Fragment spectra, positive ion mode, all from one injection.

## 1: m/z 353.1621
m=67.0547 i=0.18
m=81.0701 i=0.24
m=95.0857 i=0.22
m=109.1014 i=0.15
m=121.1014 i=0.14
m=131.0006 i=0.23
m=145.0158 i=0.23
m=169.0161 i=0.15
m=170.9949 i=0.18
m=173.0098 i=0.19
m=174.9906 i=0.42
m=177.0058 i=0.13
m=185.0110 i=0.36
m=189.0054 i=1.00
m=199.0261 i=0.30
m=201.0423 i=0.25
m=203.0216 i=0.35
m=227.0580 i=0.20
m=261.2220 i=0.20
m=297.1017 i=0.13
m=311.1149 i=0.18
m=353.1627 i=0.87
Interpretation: Losses from the precursor: C3H6 to 311.1149. Fragments with one fitting formula: 121.1014 C9H13+, 109.1014 C8H13+, 95.0857 C7H11+, 81.0701 C6H9+, 67.0547 C5H7+. Formula candidates: C17H26N2O4P+, score 0.33. Observed at 5.7 min.

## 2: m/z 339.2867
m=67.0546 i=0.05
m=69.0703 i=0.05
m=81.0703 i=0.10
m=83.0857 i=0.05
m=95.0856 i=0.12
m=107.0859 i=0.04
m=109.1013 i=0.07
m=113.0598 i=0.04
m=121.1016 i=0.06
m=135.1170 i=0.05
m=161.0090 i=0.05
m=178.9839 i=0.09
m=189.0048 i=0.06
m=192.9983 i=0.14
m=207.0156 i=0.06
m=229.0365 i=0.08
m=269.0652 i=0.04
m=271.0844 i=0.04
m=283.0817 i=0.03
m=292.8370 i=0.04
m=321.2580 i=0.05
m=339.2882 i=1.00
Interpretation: Fragments with one fitting formula: 135.1170 C10H15+, 121.1016 C9H13+, 113.0598 C6H9O2+, 109.1013 C8H13+, 107.0859 C8H11+, 95.0856 C7H11+, 83.0857 C6H11+, 81.0703 C6H9+, 69.0703 C5H9+, 67.0546 C5H7+. Observed at 6.2 min.

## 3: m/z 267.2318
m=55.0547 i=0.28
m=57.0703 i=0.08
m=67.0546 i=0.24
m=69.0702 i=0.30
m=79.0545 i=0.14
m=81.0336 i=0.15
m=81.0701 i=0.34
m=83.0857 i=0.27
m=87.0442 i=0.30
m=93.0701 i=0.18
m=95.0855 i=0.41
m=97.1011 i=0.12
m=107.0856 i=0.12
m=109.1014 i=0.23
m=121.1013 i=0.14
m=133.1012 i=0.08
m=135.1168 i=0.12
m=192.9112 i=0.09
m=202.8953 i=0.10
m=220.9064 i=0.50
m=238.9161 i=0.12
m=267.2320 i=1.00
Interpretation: Composition C17H31O2+; not identified further. (p = 0.99). Observed at 5.4 min.
Fragment ions: 55.0547 C4H7+; 57.0703 C4H9+; 67.0546 C5H7+; 69.0702 C5H9+; 79.0545 C6H7+; 81.0336 C5H5O+; 81.0701 C6H9+; 83.0857 C6H11+; 87.0442 C4H7O2+; 93.0701 C7H9+; 95.0855 C7H11+; 97.1011 C7H13+; 107.0856 C8H11+; 109.1014 C8H13+; 121.1013 C9H13+; 133.1012 C10H13+; 135.1168 C10H15+; 267.2320 precursor

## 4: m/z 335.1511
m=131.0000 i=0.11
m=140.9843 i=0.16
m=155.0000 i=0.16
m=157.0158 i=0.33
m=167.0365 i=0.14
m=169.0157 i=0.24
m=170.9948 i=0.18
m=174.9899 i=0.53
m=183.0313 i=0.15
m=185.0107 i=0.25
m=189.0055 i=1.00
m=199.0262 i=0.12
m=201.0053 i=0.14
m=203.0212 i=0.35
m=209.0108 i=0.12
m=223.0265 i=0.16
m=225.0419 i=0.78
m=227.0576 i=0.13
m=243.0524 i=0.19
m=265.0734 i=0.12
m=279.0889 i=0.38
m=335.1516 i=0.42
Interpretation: Likely nickel adduct ion: NiC16H27N3O+. (p = 0.84). Observed at 6.2 min.

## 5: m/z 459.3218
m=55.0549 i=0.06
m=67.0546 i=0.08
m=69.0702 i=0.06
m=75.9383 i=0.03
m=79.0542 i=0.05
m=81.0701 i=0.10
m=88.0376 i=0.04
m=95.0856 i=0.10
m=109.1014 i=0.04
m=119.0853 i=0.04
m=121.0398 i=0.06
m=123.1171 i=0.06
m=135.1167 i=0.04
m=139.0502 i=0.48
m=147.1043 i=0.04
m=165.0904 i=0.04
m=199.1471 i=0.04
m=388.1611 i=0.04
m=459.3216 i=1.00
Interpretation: Tentative composition C27H43N2O4+. (p = 0.58). Observed at 5.4 min.
Fragment ions: 55.0549 C4H7+; 67.0546 C5H7+; 69.0702 C5H9+; 79.0542 C6H7+; 81.0701 C6H9+; 95.0856 C7H11+; 109.1014 C8H13+; 119.0853 C9H11+; 121.0398 C6H5N2O+; 123.1171 C9H15+; 135.1167 C10H15+; 139.0502 C6H7N2O2+; 165.0904 C10H13O2+; 459.3216 precursor

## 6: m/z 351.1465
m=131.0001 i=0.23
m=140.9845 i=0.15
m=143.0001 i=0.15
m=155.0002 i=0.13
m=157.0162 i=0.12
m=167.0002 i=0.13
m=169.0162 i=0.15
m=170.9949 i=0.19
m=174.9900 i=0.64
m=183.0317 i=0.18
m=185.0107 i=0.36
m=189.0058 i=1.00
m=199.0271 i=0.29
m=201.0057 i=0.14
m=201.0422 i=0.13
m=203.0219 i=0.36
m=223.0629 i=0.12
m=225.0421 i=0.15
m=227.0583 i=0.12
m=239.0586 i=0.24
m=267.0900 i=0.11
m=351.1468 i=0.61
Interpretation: Reads as metal adduct ion. (p = 0.77). Observed at 5.4 min.

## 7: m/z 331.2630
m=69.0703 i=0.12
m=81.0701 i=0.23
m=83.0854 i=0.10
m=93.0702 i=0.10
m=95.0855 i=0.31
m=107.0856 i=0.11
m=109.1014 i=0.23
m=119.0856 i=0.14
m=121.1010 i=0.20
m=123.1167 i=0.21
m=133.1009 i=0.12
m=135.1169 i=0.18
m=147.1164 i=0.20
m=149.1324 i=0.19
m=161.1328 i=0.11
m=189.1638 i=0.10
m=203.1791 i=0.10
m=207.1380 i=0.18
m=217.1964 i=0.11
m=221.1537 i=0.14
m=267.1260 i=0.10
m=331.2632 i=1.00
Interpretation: A weak lead: FA 22:4;O, C22H36O3, [M+H-H2O]+. (p = 0.80). Observed at 5.6 min.
Fragment ions: 69.0703 C5H9+; 81.0701 C6H9+; 83.0854 C6H11+; 93.0702 C7H9+; 95.0855 C7H11+; 107.0856 C8H11+; 109.1014 C8H13+; 119.0856 C9H11+; 121.1010 C9H13+; 123.1167 C9H15+; 133.1009 C10H13+; 135.1169 C10H15+; 147.1164 C11H15+; 149.1324 C11H17+; 161.1328 C12H17+; 189.1638 C14H21+; 203.1791 C15H23+; 207.1380 C13H19O2+; 221.1537 C14H21O2+; 331.2632 precursor

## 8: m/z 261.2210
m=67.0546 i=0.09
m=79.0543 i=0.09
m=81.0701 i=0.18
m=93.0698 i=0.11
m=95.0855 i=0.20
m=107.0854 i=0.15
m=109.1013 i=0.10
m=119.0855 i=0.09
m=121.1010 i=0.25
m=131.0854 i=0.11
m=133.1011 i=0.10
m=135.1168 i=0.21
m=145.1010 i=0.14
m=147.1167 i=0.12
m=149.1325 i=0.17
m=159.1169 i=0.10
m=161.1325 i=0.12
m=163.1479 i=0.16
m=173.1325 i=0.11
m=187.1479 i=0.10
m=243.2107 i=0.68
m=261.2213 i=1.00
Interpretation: A weak lead: FA 18:3, C18H30O2, [M+H-H2O]+. (p = 0.54). Observed at 6.2 min.
Fragment ions: 67.0546 C5H7+; 79.0543 C6H7+; 81.0701 C6H9+; 93.0698 C7H9+; 95.0855 C7H11+; 107.0854 C8H11+; 109.1013 C8H13+; 119.0855 C9H11+; 121.1010 C9H13+; 131.0854 C10H11+; 133.1011 C10H13+; 135.1168 C10H15+; 145.1010 C11H13+; 147.1167 C11H15+; 149.1325 C11H17+; 159.1169 C12H15+; 161.1325 C12H17+; 163.1479 C12H19+; 173.1325 C13H17+; 187.1479 C14H19+; 243.2107 C18H27+; 261.2213 precursor

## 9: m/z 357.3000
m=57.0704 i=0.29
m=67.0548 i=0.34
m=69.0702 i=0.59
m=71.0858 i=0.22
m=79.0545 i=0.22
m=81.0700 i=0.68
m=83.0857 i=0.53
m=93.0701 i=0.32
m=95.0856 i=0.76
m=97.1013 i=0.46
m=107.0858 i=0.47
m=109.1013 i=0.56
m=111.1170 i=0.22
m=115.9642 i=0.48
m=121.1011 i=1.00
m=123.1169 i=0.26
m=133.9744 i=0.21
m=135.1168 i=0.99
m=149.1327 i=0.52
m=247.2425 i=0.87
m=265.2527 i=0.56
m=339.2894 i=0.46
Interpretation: A weak lead: MG 18:1, C21H40O4, [M+H]+. (p = 0.50). Observed at 6.5 min.
Fragment ions: 57.0704 C4H9+; 67.0548 C5H7+; 69.0702 C5H9+; 71.0858 C5H11+; 79.0545 C6H7+; 81.0700 C6H9+; 83.0857 C6H11+; 93.0701 C7H9+; 95.0856 C7H11+; 97.1013 C7H13+; 107.0858 C8H11+; 109.1013 C8H13+; 111.1170 C8H15+; 121.1011 C9H13+; 123.1169 C9H15+; 135.1168 C10H15+; 149.1327 C11H17+; 247.2425 C18H31+; 265.2527 C18H33O+; 339.2894 C21H39O3+

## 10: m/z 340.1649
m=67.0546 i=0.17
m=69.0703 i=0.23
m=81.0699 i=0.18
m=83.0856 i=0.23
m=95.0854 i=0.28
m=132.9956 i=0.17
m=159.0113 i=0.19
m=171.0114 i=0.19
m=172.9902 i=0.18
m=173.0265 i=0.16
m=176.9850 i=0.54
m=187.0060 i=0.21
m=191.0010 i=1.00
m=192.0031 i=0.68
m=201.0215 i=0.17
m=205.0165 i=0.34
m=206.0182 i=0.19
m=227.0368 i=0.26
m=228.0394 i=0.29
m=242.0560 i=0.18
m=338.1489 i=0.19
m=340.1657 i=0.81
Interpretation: Likely calcium adduct ion: CaC13H29N2O4Na+. (p = 0.53). Observed at 6.5 min.

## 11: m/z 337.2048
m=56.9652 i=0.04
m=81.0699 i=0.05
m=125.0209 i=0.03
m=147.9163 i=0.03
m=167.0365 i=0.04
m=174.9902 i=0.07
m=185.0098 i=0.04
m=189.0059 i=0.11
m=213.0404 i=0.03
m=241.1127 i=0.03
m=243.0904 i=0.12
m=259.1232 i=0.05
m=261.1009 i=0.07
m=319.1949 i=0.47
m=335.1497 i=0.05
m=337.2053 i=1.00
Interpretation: Losses from the precursor: H2O to 319.1949. Fragments with one fitting formula: 81.0699 C6H9+. Observed at 5.5 min.

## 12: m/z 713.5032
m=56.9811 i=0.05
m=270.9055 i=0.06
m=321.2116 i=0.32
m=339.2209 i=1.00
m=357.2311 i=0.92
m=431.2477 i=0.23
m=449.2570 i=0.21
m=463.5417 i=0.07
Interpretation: Formula candidates: C40H75O6P2+, score 0.51. If right, neutral C40H74O6P2, [M+H]+. Under C40H75O6P2+: assigned ions: 449.2570 C22H43O5P2+, 431.2477 C22H41O4P2+, 357.2311 C16H39O4P2+, 339.2209 C16H37O3P2+. Observed at 5.8 min.

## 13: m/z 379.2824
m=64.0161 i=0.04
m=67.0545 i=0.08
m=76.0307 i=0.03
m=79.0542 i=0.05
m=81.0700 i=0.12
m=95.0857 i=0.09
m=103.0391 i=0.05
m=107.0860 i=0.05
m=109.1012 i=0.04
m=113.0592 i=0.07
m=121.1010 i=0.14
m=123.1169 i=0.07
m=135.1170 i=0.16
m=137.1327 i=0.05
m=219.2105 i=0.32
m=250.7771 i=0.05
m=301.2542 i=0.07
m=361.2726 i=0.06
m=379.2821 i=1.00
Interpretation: Losses from the precursor: H2O to 361.2726. Fragments with one fitting formula: 137.1327 C10H17+, 135.1170 C10H15+, 123.1169 C9H15+, 121.1010 C9H13+, 113.0592 C6H9O2+, 109.1012 C8H13+, 107.0860 C8H11+, 103.0391 C4H7O3+, 95.0857 C7H11+, 81.0700 C6H9+, 79.0542 C6H7+, 67.0545 C5H7+. Formula candidates: C21H40NaO4+, score 0.11. Observed at 6.4 min.

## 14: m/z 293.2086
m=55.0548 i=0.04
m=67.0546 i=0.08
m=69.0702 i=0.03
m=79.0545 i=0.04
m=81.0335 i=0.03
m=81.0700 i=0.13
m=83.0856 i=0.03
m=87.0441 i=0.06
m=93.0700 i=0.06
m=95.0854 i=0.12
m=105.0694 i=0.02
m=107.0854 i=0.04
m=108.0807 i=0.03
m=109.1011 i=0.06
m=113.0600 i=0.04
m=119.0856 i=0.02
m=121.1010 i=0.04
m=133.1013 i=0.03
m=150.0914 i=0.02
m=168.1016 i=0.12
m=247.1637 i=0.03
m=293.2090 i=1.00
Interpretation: Tentative composition C16H30NaO3+. This ion alone may not settle the call. (p = 0.81). Observed at 5.6 min.
Fragment ions: 55.0548 C4H7+; 67.0546 C5H7+; 69.0702 C5H9+; 79.0545 C6H7+; 81.0335 C5H5O+; 81.0700 C6H9+; 83.0856 C6H11+; 87.0441 C4H7O2+; 93.0700 C7H9+; 95.0854 C7H11+; 105.0694 C8H9+; 107.0854 C8H11+; 109.1011 C8H13+; 113.0600 C6H9O2+; 119.0856 C9H11+; 121.1010 C9H13+; 133.1013 C10H13+; 293.2090 precursor

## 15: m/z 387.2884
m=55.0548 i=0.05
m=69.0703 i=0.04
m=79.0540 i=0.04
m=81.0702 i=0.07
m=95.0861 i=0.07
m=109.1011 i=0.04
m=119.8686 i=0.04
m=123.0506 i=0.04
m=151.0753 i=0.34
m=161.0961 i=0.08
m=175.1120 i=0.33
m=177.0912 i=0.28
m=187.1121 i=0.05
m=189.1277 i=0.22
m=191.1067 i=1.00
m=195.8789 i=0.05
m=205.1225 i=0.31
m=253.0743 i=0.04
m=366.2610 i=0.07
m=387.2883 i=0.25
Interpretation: Tentative composition C25H39O3+. (p = 0.89). Observed at 6.1 min.
Fragment ions: 55.0548 C4H7+; 69.0703 C5H9+; 81.0702 C6H9+; 95.0861 C7H11+; 109.1011 C8H13+; 151.0753 C9H11O2+; 161.0961 C11H13O+; 175.1120 C12H15O+; 177.0912 C11H13O2+; 187.1121 C13H15O+; 189.1277 C13H17O+; 191.1067 C12H15O2+; 205.1225 C13H17O2+; 387.2883 precursor
Chance of each structure: 11'-Carboxy-gamma-chromanol, Cc1c(O)cc2c(c1C)OC(C)(CCCC(C)CCCC(C)CCC(=O)O)CC2 as [M+H-H2O]+, p=25%; CC(=O)C(C)CCCC(C)=CCCC1(C)CCc2c(C)c(O)c(C)c(C)c2O1 as [M+H]+, p=6%; something else, p=69%

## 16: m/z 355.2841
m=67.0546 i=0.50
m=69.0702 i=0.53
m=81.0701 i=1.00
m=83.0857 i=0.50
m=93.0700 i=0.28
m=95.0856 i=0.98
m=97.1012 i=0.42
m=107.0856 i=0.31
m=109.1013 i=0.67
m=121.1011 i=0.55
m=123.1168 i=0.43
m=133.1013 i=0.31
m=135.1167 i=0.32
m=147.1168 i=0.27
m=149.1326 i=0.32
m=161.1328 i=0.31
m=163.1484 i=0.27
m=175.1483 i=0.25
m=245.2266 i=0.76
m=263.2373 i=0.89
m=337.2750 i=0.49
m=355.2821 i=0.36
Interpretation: Likely formula C21H38O4 ([M+H]+, ion C21H39O4+). (p = 0.97). Observed at 6.1 min.
Fragment ions: 67.0546 C5H7+; 69.0702 C5H9+; 81.0701 C6H9+; 83.0857 C6H11+; 93.0700 C7H9+; 95.0856 C7H11+; 97.1012 C7H13+; 107.0856 C8H11+; 109.1013 C8H13+; 121.1011 C9H13+; 123.1168 C9H15+; 133.1013 C10H13+; 135.1167 C10H15+; 147.1168 C11H15+; 149.1326 C11H17+; 161.1328 C12H17+; 163.1484 C12H19+; 175.1483 C13H19+; 245.2266 C18H29+; 263.2373 C18H31O+; 355.2821 precursor

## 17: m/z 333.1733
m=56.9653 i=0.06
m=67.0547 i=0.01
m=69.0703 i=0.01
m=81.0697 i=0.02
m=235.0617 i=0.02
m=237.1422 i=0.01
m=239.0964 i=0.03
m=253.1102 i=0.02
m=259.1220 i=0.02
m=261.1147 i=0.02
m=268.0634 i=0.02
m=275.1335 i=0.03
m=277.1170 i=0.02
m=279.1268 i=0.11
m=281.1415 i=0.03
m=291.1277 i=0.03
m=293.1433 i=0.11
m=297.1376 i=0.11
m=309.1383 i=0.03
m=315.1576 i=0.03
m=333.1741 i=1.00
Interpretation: Losses from the precursor: C3H6 to 291.1277. Fragments with one fitting formula: 81.0697 C6H9+, 69.0703 C5H9+, 67.0547 C5H7+. Observed at 5.4 min.

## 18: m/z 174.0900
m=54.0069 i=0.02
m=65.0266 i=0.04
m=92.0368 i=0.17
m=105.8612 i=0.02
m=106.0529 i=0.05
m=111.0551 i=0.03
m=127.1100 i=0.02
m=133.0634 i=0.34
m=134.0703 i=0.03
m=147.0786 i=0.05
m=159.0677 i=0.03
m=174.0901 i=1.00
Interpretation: Losses from the precursor: HCN to 147.0786. Observed at 10.1 min.

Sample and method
Source: Homo sapiens
Acquired on: Q Exactive
Clinical group: rheumatoid arthritis
Time: 14 days after diet start
Material: feces
Treatment: Rox diet
Project: Pilot Data - Human Rheumatoid arthritis
Tags: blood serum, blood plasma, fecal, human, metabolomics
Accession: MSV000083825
